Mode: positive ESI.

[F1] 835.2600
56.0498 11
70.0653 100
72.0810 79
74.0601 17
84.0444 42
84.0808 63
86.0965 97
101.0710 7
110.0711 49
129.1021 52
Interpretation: Low-mass fragments fit 129.1021 C6H13N2O+, 110.0711 C5H8N3+, 101.0710 C4H9N2O+, 86.0965 C5H12N+, 84.0808 C5H10N+, 84.0444 C4H6NO+, 74.0601 C3H8NO+, 72.0810 C4H10N+, 70.0653 C4H8N+, 56.0498 C3H6N+. No confident formula. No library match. It comes off at 217 s.

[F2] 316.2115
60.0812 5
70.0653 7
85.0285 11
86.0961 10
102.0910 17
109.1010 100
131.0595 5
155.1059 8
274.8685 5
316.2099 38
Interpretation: A weak lead: CAR 9:1;O, C16H29NO5, [M+H]+. It comes off at 158 s.
Peak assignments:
- 60.0812: C3H10N+
- 70.0653: C4H8N+
- 85.0285: C4H5O2+
- 86.0961: C5H12N+
- 102.0910: C5H12NO+
- 109.1010: C8H13+
- 155.1059: C9H15O2+
- 316.2099: C16H30NO5+ precursor

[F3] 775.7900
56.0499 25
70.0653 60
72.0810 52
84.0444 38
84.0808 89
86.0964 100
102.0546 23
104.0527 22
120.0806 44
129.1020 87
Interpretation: Low-mass fragments fit 129.1020 C6H13N2O+, 120.0806 C8H10N+, 102.0546 C4H8NO2+, 86.0964 C5H12N+, 84.0808 C5H10N+, 84.0444 C4H6NO+, 72.0810 C4H10N+, 70.0653 C4H8N+, 56.0499 C3H6N+. No confident formula. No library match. It comes off at 223 s.

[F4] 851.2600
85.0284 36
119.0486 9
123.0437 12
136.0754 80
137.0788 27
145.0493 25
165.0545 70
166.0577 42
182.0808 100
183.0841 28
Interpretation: Low-mass fragments fit 136.0754 C8H10NO+, 123.0437 C7H7O2+, 85.0284 C4H5O2+. No confident formula. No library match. It comes off at 20 s.

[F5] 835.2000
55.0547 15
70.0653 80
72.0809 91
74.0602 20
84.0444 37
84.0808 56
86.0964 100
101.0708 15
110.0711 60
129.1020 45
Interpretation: Low-mass fragments fit 129.1020 C6H13N2O+, 110.0711 C5H8N3+, 101.0708 C4H9N2O+, 86.0964 C5H12N+, 84.0808 C5H10N+, 84.0444 C4H6NO+, 74.0602 C3H8NO+, 72.0809 C4H10N+, 70.0653 C4H8N+, 55.0547 C4H7+. No confident formula. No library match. It comes off at 205 s.

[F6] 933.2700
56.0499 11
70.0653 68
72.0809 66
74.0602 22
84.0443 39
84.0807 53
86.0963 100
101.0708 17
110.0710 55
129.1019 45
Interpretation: Low-mass fragments fit 129.1019 C6H13N2O+, 110.0710 C5H8N3+, 101.0708 C4H9N2O+, 86.0963 C5H12N+, 84.0807 C5H10N+, 84.0443 C4H6NO+, 74.0602 C3H8NO+, 72.0809 C4H10N+, 70.0653 C4H8N+, 56.0499 C3H6N+. No confident formula. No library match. It comes off at 205 s.

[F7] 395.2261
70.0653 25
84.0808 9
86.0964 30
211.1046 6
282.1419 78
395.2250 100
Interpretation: Ion formula probably C17H32N4NaO5+. It comes off at 172 s.
Peak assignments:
- 70.0653: C4H8N+
- 84.0808: C5H10N+
- 86.0964: C5H12N+
- 211.1046: C8H16N2NaO3+
- 282.1419: C11H21N3NaO4+
- 395.2250: C17H32N4NaO5+ precursor

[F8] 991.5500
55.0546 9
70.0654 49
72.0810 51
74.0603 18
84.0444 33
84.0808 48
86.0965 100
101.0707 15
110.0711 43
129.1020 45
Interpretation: Low-mass fragments fit 129.1020 C6H13N2O+, 110.0711 C5H8N3+, 101.0707 C4H9N2O+, 86.0965 C5H12N+, 84.0808 C5H10N+, 84.0444 C4H6NO+, 74.0603 C3H8NO+, 72.0810 C4H10N+, 70.0654 C4H8N+, 55.0546 C4H7+. No confident formula. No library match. It comes off at 217 s.

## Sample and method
Organism: Mus musculus
Acquired on: Q Exactive
Preparation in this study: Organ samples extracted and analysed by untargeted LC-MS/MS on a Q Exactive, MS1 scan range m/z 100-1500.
Sex: female
Title: ABX 3D Mouse Plates 22-28
